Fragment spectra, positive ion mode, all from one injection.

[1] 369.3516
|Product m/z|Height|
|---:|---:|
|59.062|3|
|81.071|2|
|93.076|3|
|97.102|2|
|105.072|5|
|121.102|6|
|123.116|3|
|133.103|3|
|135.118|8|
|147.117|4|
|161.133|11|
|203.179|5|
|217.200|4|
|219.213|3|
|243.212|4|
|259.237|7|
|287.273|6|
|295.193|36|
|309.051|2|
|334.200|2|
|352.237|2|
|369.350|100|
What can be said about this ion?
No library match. No confident formula. Small ions: 161.133 C12H17+, 147.117 C11H15+, 135.118 C10H15+, 121.102 C9H13+, 97.102 C7H13+. tR 3.0 min.

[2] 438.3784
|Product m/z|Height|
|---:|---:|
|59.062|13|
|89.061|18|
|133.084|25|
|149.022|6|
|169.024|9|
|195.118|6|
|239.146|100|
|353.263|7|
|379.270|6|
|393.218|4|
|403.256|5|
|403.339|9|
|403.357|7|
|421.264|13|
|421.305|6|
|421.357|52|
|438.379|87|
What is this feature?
Ion formula C23H52NO6+; adduct and structure open. This scan alone may not settle the call. tR 3.0 min.

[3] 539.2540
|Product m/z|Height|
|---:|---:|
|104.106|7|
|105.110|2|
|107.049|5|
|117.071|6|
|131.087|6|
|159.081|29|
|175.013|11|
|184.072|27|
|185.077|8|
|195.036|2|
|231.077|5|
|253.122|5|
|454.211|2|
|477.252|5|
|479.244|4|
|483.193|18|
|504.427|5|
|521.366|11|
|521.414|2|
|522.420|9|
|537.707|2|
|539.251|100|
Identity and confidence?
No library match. No confident formula. Precursor loses C4H8 to 483.193. Small ions: 117.071 C9H9+. tR 3.0 min.

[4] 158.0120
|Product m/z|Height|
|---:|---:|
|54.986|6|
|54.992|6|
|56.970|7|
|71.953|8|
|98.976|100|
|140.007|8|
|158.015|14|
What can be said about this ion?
Reads as inorganic or metal-containing ion. Confidence 0.80. tR 3.0 min.

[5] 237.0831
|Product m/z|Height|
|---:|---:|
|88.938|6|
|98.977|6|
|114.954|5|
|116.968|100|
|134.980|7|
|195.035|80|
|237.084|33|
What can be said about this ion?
Likely calcium adduct ion: CaC8H21O3S+. Confidence 0.93. tR 3.0 min.

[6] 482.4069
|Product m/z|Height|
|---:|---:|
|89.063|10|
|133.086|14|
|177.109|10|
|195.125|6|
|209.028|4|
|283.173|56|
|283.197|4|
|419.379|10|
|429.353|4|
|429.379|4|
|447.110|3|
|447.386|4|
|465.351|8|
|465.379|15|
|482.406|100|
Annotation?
Ion formula C25H56NO7+; adduct and structure open. This scan alone may not settle the call. tR 3.0 min.

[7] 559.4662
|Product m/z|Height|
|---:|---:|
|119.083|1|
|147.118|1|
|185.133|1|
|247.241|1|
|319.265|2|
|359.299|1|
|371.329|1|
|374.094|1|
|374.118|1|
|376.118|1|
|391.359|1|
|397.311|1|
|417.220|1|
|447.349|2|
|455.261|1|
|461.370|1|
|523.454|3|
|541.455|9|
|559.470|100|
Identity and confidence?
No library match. No confident formula. Precursor loses H2O to 541.455. Small ions: 147.118 C11H15+. tR 3.1 min.

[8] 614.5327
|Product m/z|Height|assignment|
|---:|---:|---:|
|245.226|17|C18H29+|
|263.237|30|C18H31O+|
|279.233|6|C18H31O2+|
|281.248|100|C18H33O2+|
|299.257|38|C18H35O3+|
|317.270|76|C18H37O4+|
|415.256|8||
|561.484|25||
|579.497|72|C36H67O5+ loss of H2O + NH3|
|597.507|47|C36H69O6+ loss of NH3|
|614.531|20|C36H72NO6+ (precursor)|
What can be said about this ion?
Ion C36H72NO6+, likely [M+NH4]+ of C36H68O6; structure open. Confidence 0.90. tR 3.1 min.

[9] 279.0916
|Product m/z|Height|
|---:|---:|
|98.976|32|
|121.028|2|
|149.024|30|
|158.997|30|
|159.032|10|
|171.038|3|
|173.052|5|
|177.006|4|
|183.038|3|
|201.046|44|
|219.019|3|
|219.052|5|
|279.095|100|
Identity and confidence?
[M+H]+ of C18H15OP: Triphenylphosphine oxide, O=P(c1ccccc1)(c1ccccc1)c1ccccc1, or an isomer much like it. tR 3.1 min.

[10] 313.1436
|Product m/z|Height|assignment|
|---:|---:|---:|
|59.060|6||
|91.055|100|C7H7+|
|149.023|97|C8H5O3+|
|205.087|15|C12H13O3+|
|239.068|11||
|283.133|5|C18H19O3+ loss of CH2O|
Which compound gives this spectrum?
Likely Benzyl butyl phthalate, CCCCOC(=O)c1ccccc1C(=O)OCc1ccccc1 or a close isomer (C19H20O4, [M+H]+). Class: Benzene and substituted derivatives. Confidence 0.81. tR 3.1 min.
Possible structures for C19H20O4 [M+H]+ (probability): 0.46 Benzyl butyl phthalate, CCCCOC(=O)c1ccccc1C(=O)OCc1ccccc1 | 0.54 none of these

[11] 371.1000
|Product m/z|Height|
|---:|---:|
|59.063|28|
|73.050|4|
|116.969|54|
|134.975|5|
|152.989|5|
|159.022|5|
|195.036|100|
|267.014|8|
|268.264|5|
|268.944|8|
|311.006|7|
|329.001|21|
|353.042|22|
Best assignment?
Reads as siloxane background ion. This scan alone may not settle the call. Confidence 0.93. tR 3.1 min.

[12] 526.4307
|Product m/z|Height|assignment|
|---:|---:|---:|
|89.061|9||
|133.087|9||
|177.112|6||
|265.171|3||
|283.174|3||
|327.203|42|C14H31O8+|
|453.125|2||
|509.182|4||
|509.390|2||
|509.412|9||
|526.432|100|C27H60NO8+ (precursor)|
Identity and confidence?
Ion C27H60NO8+, likely [M+NH4]+ of C27H56O8; structure open. This scan alone may not settle the call. Confidence 0.88. tR 3.1 min.
Possible structures for C27H56O8 [M+NH4]+ (probability): 0.07 CCCCCCCCCCCCCOCCOCCOCCOCCOCCOCCOCCO | 0.05 CCCCCCCCCCCC(C)OCCOCCOCCOCCOCCOCCOCCO (in silico) | 0.88 none of these

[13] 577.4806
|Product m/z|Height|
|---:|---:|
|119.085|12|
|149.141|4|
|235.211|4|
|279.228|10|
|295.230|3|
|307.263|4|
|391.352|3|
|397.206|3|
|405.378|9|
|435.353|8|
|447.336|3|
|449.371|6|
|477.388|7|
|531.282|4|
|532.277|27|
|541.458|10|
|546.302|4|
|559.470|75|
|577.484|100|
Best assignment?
Best ion formula, uncertain: C36H65O5+. This scan alone may not settle the call. tR 3.2 min.

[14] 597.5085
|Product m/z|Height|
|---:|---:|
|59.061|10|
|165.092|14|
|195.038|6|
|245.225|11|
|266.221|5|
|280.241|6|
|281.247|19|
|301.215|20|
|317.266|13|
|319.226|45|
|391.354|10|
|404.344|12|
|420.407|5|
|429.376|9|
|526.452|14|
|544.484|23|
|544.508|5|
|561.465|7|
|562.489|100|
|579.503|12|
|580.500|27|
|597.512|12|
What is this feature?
Best ion formula, uncertain: C36H69O6+. tR 3.2 min.

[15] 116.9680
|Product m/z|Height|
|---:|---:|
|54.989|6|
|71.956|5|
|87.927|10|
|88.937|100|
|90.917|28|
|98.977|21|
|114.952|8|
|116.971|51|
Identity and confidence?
Reads as inorganic or metal-containing ion. Confidence 0.80. tR 3.2 min.

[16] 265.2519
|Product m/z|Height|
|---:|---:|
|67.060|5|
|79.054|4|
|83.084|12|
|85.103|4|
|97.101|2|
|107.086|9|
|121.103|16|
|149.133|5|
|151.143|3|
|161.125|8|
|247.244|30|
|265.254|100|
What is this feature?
Ion formula C18H33O+; adduct and structure open. This scan alone may not settle the call. tR 3.2 min.

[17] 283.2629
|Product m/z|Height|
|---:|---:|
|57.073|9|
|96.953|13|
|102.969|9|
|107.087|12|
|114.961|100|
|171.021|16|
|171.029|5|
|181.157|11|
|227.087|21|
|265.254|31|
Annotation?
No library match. No confident formula. Precursor loses H2O to 265.254. tR 3.2 min.

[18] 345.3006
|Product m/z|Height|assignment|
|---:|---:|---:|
|57.072|9||
|71.088|4||
|81.070|7|C6H9+|
|95.086|8|C7H11+|
|109.101|4|C8H13+|
|253.251|17||
|262.975|7||
|283.266|14|C18H35O2+ loss of C2H6O2|
|327.290|100|C20H39O3+ loss of H2O|
|328.076|18||
|345.298|28|C20H41O4+ (precursor)|
Annotation?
A weak lead: MG 17:0, C20H40O4, [M+H]+. This scan alone may not settle the call. Confidence 0.65. tR 3.2 min.

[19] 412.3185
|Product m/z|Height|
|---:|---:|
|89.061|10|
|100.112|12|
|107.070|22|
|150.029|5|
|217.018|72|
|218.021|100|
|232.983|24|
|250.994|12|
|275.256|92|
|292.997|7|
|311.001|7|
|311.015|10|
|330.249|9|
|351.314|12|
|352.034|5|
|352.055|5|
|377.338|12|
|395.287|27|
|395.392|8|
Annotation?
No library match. No confident formula. Small ions: 107.070 C4H11O3+, 100.112 C6H14N+. tR 3.2 min.

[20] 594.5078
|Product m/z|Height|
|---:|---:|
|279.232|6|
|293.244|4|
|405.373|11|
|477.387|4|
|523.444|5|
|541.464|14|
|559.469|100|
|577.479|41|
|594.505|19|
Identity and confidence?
Best ion formula, uncertain: C36H68NO5+. Another ion of the same compound would help confirm this. tR 3.2 min.

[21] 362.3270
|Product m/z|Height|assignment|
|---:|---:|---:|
|57.072|5||
|71.088|4||
|95.086|5|C7H11+|
|253.252|28|C17H33O+|
|271.263|6|C17H35O2+ loss of C3H9NO2|
|283.263|6|C18H35O2+ loss of C2H9NO2|
|327.289|100|C20H39O3+ loss of H2O + NH3|
|345.300|53|C20H41O4+ loss of NH3|
|362.326|8|C20H44NO4+ (precursor)|
What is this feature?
Likely the lipid MG 17:0 (C20H40O4, [M+NH4]+). Confidence 0.83. tR 3.3 min.

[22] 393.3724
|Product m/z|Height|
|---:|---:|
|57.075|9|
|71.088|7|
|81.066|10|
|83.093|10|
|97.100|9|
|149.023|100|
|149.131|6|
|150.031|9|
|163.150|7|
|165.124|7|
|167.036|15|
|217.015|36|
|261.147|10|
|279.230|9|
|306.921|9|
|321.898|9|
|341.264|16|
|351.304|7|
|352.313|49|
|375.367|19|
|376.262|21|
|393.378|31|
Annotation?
Best ion formula, uncertain: C26H49O2+. tR 3.3 min.

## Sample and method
Source: Homo sapiens
Study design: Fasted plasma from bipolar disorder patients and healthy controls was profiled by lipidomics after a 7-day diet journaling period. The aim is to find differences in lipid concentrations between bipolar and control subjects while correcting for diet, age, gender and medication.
This injection: method: positive mode QTOF; clinical group: healthy control; material: fasted plasma
Project: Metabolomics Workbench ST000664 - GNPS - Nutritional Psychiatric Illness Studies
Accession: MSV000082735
